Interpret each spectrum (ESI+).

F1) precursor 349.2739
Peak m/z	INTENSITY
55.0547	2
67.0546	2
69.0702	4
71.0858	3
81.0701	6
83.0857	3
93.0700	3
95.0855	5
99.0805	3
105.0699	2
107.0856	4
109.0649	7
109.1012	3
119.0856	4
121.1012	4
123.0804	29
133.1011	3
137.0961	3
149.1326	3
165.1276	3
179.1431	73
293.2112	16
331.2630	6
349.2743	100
Tentatively 12,15-Epoxy-13,14-dimethyleicosa-10,12,14-trienoic acid, CCCCCc1oc(C=CCCCCCCCCC(=O)O)c(C)c1C or a related isomer (C22H36O3, [M+H]+). Eluted at 7.8 min.
Structure candidates for C22H36O3 [M+H]+, most likely first: 12,15-Epoxy-13,14-dimethyleicosa-10,12,14-trienoic acid, CCCCCc1oc(C=CCCCCCCCCC(=O)O)c(C)c1C 0.54; not listed 0.46
Assigned peaks: 349.2743 precursor; 331.2630 C22H35O2+ loss of H2O; 293.2112 C18H29O3+ loss of C4H8; 179.1431 C12H19O+ loss of C10H18O2; 165.1276 C11H17O+ loss of C11H20O2; 149.1326 C11H17+; 123.0804 C8H11O+; 121.1012 C9H13+; 119.0856 C9H11+; 109.1012 C8H13+; 109.0649 C7H9O+; 107.0856 C8H11+; 95.0855 C7H11+; 93.0700 C7H9+; 83.0857 C6H11+; 81.0701 C6H9+; 71.0858 C5H11+; 69.0702 C5H9+

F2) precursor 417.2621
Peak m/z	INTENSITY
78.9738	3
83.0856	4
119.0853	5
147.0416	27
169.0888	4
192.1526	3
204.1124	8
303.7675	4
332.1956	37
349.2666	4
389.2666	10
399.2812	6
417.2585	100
Precursor loses CO to 389.2666. Low-mass fragments fit 119.0853 C9H11+, 83.0856 C6H11+. No formula scored well. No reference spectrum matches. Eluted at 8.0 min.

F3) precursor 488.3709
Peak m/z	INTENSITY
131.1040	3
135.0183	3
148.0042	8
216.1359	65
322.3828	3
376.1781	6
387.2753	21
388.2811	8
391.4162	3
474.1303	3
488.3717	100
Likely formula C28H51NO4 ([M+Na]+, ion C28H51NNaO4+). Another ion of the same compound would help confirm this. Eluted at 7.8 min.
Assigned peaks: 488.3717 precursor; 387.2753 C22H38NNaO3+•; 216.1359 C12H19NNaO+

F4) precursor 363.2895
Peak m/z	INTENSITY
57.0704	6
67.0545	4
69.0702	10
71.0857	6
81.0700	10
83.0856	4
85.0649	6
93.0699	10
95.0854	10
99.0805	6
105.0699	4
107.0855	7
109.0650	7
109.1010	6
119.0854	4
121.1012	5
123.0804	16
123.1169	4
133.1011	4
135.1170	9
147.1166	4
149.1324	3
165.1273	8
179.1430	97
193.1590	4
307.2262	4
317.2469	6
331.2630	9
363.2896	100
Tentatively methyl 11-(3,4-dimethyl-5-pentylfuran-2-yl)undec-10-enoate, CCCCCc1oc(C=CCCCCCCCCC(=O)OC)c(C)c1C or a related isomer (C23H38O3, [M+H]+). Eluted at 8.0 min.
Structure candidates for C23H38O3 [M+H]+, most likely first: methyl 11-(3,4-dimethyl-5-pentylfuran-2-yl)undec-10-enoate, CCCCCc1oc(C=CCCCCCCCCC(=O)OC)c(C)c1C 0.56; not listed 0.44
Assigned peaks: 363.2896 precursor; 331.2630 C22H35O2+ loss of CH4O; 317.2469 C21H33O2+ loss of C2H6O; 307.2262 C19H31O3+ loss of C4H8; 193.1590 C13H21O+ loss of C10H18O2; 179.1430 C12H19O+ loss of C11H20O2; 165.1273 C11H17O+ loss of C12H22O2; 147.1166 C11H15+; 135.1170 C10H15+; 123.1169 C9H15+; 123.0804 C8H11O+; 121.1012 C9H13+; 119.0854 C9H11+; 109.1010 C8H13+; 109.0650 C7H9O+; 107.0855 C8H11+; 105.0699 C8H9+; 99.0805 C6H11O+; 95.0854 C7H11+; 93.0699 C7H9+; 85.0649 C5H9O+; 83.0856 C6H11+; 81.0700 C6H9+; 71.0857 C5H11+; 69.0702 C5H9+; 67.0545 C5H7+; 57.0704 C4H9+

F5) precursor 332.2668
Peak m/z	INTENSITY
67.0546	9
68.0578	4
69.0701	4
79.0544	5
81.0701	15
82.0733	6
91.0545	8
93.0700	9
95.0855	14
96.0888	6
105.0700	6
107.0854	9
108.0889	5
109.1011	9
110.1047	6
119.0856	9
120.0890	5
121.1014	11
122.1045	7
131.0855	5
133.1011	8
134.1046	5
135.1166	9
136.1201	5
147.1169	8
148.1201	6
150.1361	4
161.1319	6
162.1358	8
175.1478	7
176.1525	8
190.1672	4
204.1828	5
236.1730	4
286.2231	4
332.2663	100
The ion is C22H35O2+. Likely class: Fatty Acyls. The selected precursor is its M+1 isotope peak. Eluted at 8.0 min.

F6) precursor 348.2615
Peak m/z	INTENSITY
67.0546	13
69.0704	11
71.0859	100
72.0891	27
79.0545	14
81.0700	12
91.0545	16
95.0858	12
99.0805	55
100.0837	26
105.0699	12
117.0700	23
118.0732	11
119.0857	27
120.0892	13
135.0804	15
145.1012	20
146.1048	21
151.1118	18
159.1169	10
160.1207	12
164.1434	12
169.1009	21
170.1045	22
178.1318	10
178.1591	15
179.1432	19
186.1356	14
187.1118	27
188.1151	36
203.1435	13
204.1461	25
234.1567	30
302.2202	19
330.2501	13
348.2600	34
The ion is C22H35O3+. The selected precursor is its M+1 isotope peak. Eluted at 7.8 min.

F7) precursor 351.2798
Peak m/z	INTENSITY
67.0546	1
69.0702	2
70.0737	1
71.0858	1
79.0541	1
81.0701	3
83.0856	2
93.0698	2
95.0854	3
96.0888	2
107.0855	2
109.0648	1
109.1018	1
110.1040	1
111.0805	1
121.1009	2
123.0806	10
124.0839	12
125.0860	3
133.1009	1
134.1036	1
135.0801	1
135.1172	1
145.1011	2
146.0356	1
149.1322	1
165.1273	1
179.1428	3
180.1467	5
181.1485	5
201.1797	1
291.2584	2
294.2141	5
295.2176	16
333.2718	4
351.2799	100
Precursor loses C4H8 to 295.2176, C2H4O2 to 291.2584. Low-mass fragments fit 149.1322 C11H17+, 135.1172 C10H15+, 135.0801 C9H11O+, 123.0806 C8H11O+, 121.1009 C9H13+, 111.0805 C7H11O+, 109.0648 C7H9O+, 107.0855 C8H11+, 95.0854 C7H11+, 93.0698 C7H9+, 83.0856 C6H11+, 81.0701 C6H9+, 79.0541 C6H7+, 71.0858 C5H11+, 69.0702 C5H9+, 67.0546 C5H7+. No formula scored well. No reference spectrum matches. Eluted at 8.0 min.

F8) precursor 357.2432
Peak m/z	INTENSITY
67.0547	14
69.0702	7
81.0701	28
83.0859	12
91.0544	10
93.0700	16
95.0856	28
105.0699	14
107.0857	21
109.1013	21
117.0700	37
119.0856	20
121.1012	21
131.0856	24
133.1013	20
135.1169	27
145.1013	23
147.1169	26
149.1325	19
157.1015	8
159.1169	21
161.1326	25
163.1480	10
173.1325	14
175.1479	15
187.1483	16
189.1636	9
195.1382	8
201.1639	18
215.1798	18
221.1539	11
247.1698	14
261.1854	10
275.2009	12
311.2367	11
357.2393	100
Precursor loses CH2O2 to 311.2367. Candidate ion formulas, none certain: C23H33O3+ 0.88. Assuming C23H33O3+: assigned ions: 311.2367 C22H31O+, 275.2009 C18H27O2+, 261.1854 C17H25O2+, 247.1698 C16H23O2+, 221.1539 C14H21O2+, 215.1798 C16H23+, 201.1639 C15H21+, 195.1382 C12H19O2+, 189.1636 C14H21+, 187.1483 C14H19+, 175.1479 C13H19+, 173.1325 C13H17+, 163.1480 C12H19+, 161.1326 C12H17+, 159.1169 C12H15+, 157.1015 C12H13+, 149.1325 C11H17+, 147.1169 C11H15+, 135.1169 C10H15+, 121.1012 C9H13+, 119.0856 C9H11+, 117.0700 C9H9+, 109.1013 C8H13+, 107.0857 C8H11+, 105.0699 C8H9+, 95.0856 C7H11+, 93.0700 C7H9+, 91.0544 C7H7+, 83.0859 C6H11+, 81.0701 C6H9+, 69.0702 C5H9+, 67.0547 C5H7+. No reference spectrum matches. Eluted at 7.8 min.

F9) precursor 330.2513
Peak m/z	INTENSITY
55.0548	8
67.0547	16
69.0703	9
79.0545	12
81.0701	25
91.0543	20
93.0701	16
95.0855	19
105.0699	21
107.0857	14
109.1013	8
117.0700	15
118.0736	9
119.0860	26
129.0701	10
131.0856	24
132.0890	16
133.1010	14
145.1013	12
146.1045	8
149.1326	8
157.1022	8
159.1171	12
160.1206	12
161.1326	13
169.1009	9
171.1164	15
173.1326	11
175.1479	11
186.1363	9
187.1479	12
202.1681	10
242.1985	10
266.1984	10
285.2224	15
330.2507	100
The ion is C22H33O2+. The selected precursor is its M+1 isotope peak. Eluted at 7.8 min.

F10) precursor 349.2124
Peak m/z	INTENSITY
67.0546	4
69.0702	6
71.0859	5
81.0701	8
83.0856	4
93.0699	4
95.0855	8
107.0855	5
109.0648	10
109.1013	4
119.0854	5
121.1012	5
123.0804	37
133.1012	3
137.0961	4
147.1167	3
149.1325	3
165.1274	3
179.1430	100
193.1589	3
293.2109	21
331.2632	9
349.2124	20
Low-mass fragments fit 123.0804 C8H11O+, 109.0648 C7H9O+, 107.0855 C8H11+, 95.0855 C7H11+, 81.0701 C6H9+, 69.0702 C5H9+. No formula scored well. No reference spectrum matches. Eluted at 7.9 min.

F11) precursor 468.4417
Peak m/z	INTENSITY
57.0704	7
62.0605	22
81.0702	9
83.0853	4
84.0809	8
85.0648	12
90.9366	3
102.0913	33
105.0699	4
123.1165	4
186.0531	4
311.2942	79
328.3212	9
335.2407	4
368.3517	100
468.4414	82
[M+H]+ of C29H57NO3; probably CCCCCCCCCCCCCCCCCC(=O)OCCN1C(C)(C)CC(O)CC1(C)C or a near isomer. Eluted at 8.0 min.
Structure candidates for C29H57NO3 [M+H]+, most likely first: CCCCCCCCCCCCCCCCCC(=O)OCCN1C(C)(C)CC(O)CC1(C)C 0.72; not listed 0.28
Assigned peaks: 468.4414 precursor; 368.3517 C23H46NO2+ loss of C6H12O; 328.3212 C20H42NO2+ loss of C9H16O; 311.2942 C20H39O2+ loss of C9H19NO; 123.1165 C9H15+; 102.0913 C5H12NO+; 85.0648 C5H9O+; 84.0809 C5H10N+; 83.0853 C6H11+; 81.0702 C6H9+; 62.0605 C2H8NO+; 57.0704 C4H9+

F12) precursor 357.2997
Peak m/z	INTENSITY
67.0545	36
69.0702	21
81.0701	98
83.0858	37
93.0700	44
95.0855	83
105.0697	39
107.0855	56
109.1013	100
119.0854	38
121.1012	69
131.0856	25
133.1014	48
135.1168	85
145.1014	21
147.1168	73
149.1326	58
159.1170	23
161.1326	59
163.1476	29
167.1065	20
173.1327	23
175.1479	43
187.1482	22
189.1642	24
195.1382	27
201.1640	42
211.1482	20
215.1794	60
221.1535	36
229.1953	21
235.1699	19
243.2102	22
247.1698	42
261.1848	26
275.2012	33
Likely formula C21H40O4 ([M+H]+, ion C21H41O4+). Eluted at 8.0 min.
Structure candidates for C21H40O4 [M+H]+, most likely first: 3-dodecanoyloxynonanoic acid, CCCCCCCCCCCC(=O)OC(CCCCCC)CC(=O)O 0.06; 3-hydroxy decanoic acid-C11:0, CCCCCCCCCCC(=O)OC(CCCCCCC)CC(=O)O 0.05; not listed 0.89
Assigned peaks: 243.2102 C18H27+ loss of C3H14O4; 195.1382 C12H19O2+ loss of C9H22O2; 189.1642 C14H21+ loss of C7H20O4; 187.1482 C14H19+ loss of C7H22O4; 175.1479 C13H19+ loss of C8H22O4; 173.1327 C13H17+ loss of C8H24O4; 167.1065 C10H15O2+ loss of C11H26O2; 163.1476 C12H19+ loss of C9H22O4; 161.1326 C12H17+ loss of C9H24O4; 159.1170 C12H15+ loss of C9H26O4; 149.1326 C11H17+; 147.1168 C11H15+; 135.1168 C10H15+; 121.1012 C9H13+; 119.0854 C9H11+; 109.1013 C8H13+; 107.0855 C8H11+; 105.0697 C8H9+; 95.0855 C7H11+; 93.0700 C7H9+; 83.0858 C6H11+; 81.0701 C6H9+; 69.0702 C5H9+; 67.0545 C5H7+

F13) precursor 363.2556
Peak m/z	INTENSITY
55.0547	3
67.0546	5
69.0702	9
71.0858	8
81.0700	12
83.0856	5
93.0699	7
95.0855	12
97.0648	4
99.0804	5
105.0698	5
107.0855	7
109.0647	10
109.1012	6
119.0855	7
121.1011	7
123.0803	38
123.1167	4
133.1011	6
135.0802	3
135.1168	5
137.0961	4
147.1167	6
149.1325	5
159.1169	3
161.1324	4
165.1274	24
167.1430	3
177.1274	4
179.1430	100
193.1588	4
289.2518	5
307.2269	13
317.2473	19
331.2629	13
Low-mass fragments fit 149.1325 C11H17+, 147.1167 C11H15+, 135.1168 C10H15+, 123.0803 C8H11O+, 121.1011 C9H13+, 119.0855 C9H11+, 109.1012 C8H13+, 109.0647 C7H9O+, 107.0855 C8H11+, 105.0698 C8H9+, 99.0804 C6H11O+, 95.0855 C7H11+, 93.0699 C7H9+, 81.0700 C6H9+, 71.0858 C5H11+, 69.0702 C5H9+, 67.0546 C5H7+. No formula scored well. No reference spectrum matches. Eluted at 8.0 min.

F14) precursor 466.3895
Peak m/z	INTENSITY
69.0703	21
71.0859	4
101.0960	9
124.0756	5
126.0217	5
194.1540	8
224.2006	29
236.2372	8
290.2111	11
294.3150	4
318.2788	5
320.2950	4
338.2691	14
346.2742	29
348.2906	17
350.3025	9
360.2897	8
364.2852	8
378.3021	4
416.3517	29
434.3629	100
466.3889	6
Likely formula C28H51NO4 ([M+H]+, ion C28H52NO4+). Eluted at 7.8 min.
Assigned peaks: 466.3889 precursor; 434.3629 C27H48NO3+ loss of CH4O; 416.3517 C27H46NO2+ loss of CH6O2; 364.2852 C22H38NO3+ loss of C6H14O; 348.2906 C22H38NO2+ loss of C6H14O2; 338.2691 C20H36NO3+ loss of C8H16O; 318.2788 C21H36NO+ loss of C7H16O3; 236.2372 C16H30N+; 224.2006 C14H26NO+; 194.1540 C12H20NO+; 124.0756 C7H10NO+; 101.0960 C6H13O+; 69.0703 C5H9+

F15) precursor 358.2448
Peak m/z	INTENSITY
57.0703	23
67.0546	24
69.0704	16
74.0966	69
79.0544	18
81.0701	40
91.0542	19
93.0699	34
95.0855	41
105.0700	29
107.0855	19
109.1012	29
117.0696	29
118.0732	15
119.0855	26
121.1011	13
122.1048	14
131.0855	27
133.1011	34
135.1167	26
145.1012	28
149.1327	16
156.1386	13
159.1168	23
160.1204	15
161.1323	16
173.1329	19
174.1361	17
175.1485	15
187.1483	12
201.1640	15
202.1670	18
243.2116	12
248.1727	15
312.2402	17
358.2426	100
Precursor loses CH2O2 to 312.2402. Low-mass fragments fit 161.1323 C12H17+, 159.1168 C12H15+, 156.1386 C9H18NO+, 149.1327 C11H17+, 135.1167 C10H15+, 121.1011 C9H13+, 119.0855 C9H11+, 117.0696 C9H9+, 109.1012 C8H13+, 107.0855 C8H11+, 105.0700 C8H9+, 95.0855 C7H11+, 93.0699 C7H9+, 91.0542 C7H7+, 81.0701 C6H9+, 79.0544 C6H7+, 74.0966 C4H12N+, 67.0546 C5H7+, 57.0703 C4H9+. No formula scored well. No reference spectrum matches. Eluted at 7.9 min.

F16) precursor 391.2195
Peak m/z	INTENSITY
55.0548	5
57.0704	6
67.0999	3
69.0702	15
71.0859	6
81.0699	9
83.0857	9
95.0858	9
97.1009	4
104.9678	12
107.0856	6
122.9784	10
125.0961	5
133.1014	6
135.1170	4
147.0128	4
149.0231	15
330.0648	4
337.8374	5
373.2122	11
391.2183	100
Low-mass fragments fit 135.1170 C10H15+, 125.0961 C8H13O+, 107.0856 C8H11+, 97.1009 C7H13+, 95.0858 C7H11+, 83.0857 C6H11+, 81.0699 C6H9+, 71.0859 C5H11+, 69.0702 C5H9+, 57.0704 C4H9+. No formula scored well. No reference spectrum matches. Eluted at 8.1 min.

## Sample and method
Source given for the study: environmental samples
Acquired on: Q Exactive
Method: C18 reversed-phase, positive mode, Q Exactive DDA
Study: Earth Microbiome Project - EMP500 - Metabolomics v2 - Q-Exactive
